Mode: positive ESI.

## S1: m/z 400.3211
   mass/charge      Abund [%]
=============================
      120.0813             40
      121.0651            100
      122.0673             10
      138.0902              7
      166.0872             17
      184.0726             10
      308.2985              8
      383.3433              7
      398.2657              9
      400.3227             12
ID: Ion C26H42NO2+, likely [M+H]+ of C26H41NO2; structure open. Class: Phenols. This scan alone may not settle the call. It comes off at 8.4 min.
Assigned peaks: 400.3227 precursor | 166.0872 C9H12NO2+ | 121.0651 C8H9O+ | 120.0813 C8H10N+

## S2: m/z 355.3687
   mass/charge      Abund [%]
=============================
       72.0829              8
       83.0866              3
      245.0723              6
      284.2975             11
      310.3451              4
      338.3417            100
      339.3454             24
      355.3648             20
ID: Ion C22H47N2O+, likely [M+H]+ of C22H46N2O; structure open. It comes off at 7.6 min.
Assigned peaks: 355.3648 precursor | 338.3417 C22H44NO+ (NH3 lost)

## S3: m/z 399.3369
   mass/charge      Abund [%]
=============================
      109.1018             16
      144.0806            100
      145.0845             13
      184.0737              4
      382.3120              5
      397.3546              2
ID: [M+H]+ of C26H42N2O; a weak lead is N-Palmitoyltryptamine, CCCCCCCCCCCCCCCC(=O)NCCc1c[nH]c2ccccc12 or something close to it. Class: Indoles and derivatives. It comes off at 9.1 min.
Structure candidates for C26H42N2O [M+H]+, most likely first: N-Palmitoyltryptamine, CCCCCCCCCCCCCCCC(=O)NCCc1c[nH]c2ccccc12 0.51 | other 0.49
Assigned peaks: 382.3120 C26H40NO+ (NH3 lost) | 144.0806 C10H10N+ | 109.1018 C8H13+

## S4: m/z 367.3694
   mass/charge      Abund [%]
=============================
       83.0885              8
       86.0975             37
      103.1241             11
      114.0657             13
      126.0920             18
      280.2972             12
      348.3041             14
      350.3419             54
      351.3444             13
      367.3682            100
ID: Tentative composition C23H47N2O+. It comes off at 7.3 min.
Assigned peaks: 367.3682 precursor | 350.3419 C23H44NO+ (NH3 lost) | 126.0920 C7H12NO+ | 103.1241 C5H15N2+ | 86.0975 C5H12N+

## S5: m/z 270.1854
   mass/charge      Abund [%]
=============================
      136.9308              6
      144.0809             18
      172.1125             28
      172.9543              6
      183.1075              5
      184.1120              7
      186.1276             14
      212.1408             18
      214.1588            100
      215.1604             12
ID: Ion C18H24NO+, likely [M+H]+ of C18H23NO; structure open. It comes off at 7.6 min.
Assigned peaks: 214.1588 C15H20N+ (C3H4O lost) | 186.1276 C13H16N+ (C5H8O lost) | 184.1120 C13H14N+ (C5H10O lost) | 172.1125 C12H14N+ (C6H10O lost) | 144.0809 C10H10N+

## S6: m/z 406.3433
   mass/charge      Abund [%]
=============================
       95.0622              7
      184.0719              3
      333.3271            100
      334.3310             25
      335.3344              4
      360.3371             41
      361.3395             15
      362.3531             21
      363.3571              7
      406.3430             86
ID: Formula candidates: C24H44N3O2+ 0.78. If right, neutral C24H43N3O2, [M+H]+. Assuming C24H44N3O2+: assigned ions: 362.3531 C23H44N3+, 360.3371 C23H42N3+, 333.3271 C22H41N2+. Neutral losses: CO2 to 362.3531. It comes off at 6.7 min.

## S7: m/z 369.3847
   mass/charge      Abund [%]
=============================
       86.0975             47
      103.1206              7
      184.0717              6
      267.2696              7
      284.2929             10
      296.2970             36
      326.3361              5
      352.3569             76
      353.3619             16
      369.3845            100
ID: Ion C23H49N2O+, likely [M+H]+ of C23H48N2O; structure open. It comes off at 7.7 min.
Assigned peaks: 369.3845 precursor | 352.3569 C23H46NO+ (NH3 lost) | 267.2696 C18H35O+ | 86.0975 C5H12N+

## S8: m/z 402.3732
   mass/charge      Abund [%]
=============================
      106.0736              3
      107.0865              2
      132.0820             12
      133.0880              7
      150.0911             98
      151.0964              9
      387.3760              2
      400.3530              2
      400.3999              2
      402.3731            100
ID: Ion C27H48NO+, likely [M+H]+ of C27H47NO; structure open. This scan alone may not settle the call. It comes off at 10.5 min.
Structure candidates for C27H47NO [M+H]+, most likely first: CCCCCCCCCCCCCCCCCC(=O)N(C)CCc1ccccc1 (in silico) 0.19 | other 0.81
Assigned peaks: 402.3731 precursor | 150.0911 C9H12NO+ | 132.0820 C9H10N+

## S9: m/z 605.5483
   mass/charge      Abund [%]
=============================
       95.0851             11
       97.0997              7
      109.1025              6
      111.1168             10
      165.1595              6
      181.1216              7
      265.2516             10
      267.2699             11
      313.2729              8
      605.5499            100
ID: Ion C37H74NaO4+, likely [M+Na]+ of C37H74O4; structure open. It comes off at 11.0 min.

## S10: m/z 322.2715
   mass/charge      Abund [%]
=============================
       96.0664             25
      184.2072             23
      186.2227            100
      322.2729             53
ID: [M+Na]+ of C18H37NO2; a weak lead is Palmitoylethanolamide, CCCCCCCCCCCCCCCC(=O)NCCO or something close to it. Another ion of the same compound would help confirm this. It comes off at 8.0 min.
Assigned peaks: 322.2729 precursor | 186.2227 C12H28N+ | 184.2072 C12H26N+

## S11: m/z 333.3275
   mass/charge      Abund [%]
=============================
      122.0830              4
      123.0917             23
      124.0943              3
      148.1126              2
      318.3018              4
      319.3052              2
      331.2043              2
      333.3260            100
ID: Formula candidates: C22H41N2+ 0.18. Small ions: 148.1126 C10H14N+, 123.0917 C7H11N2+. It comes off at 10.7 min.

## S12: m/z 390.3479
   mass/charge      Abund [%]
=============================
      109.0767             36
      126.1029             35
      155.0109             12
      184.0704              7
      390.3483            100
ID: Tentative composition C24H44N3O+. It comes off at 7.4 min.
Assigned peaks: 390.3483 precursor | 126.1029 C6H12N3+ | 109.0767 C6H9N2+

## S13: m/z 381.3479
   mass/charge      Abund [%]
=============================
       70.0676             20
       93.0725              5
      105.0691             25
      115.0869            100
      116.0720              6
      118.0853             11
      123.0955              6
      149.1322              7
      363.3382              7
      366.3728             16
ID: Tentative composition C23H45N2O2+. It comes off at 8.8 min.
Assigned peaks: 363.3382 C23H43N2O+ (H2O lost) | 149.1322 C11H17+ | 115.0869 C5H11N2O+ | 105.0691 C8H9+

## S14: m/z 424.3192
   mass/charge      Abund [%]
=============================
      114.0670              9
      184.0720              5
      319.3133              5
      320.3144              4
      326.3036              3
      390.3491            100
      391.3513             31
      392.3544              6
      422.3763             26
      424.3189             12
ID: Composition C26H43NNaO2+; not identified further. Another ion of the same compound would help confirm this. Some main peaks are unassigned, so the spectrum may be mixed. It comes off at 8.8 min.

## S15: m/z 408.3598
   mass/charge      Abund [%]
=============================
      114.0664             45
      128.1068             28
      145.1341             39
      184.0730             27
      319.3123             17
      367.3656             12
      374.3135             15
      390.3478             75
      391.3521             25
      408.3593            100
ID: Formula candidates: C24H46N3O2+ 0.58. If right, neutral C24H45N3O2, [M+H]+. Assuming C24H46N3O2+: main product ions: 390.3478 C24H44N3O+, 319.3123 C21H39N2+, 145.1341 C7H17N2O+, 128.1068 C7H14NO+, 114.0664 C4H8N3O+. It comes off at 8.3 min.

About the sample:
Source given for the study: food metagenome
Mass spectrometer: maXis
Material: food
Extract: ethanol-water
Method: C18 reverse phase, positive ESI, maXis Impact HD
Title: GFOP - Food - Plate1-26;28
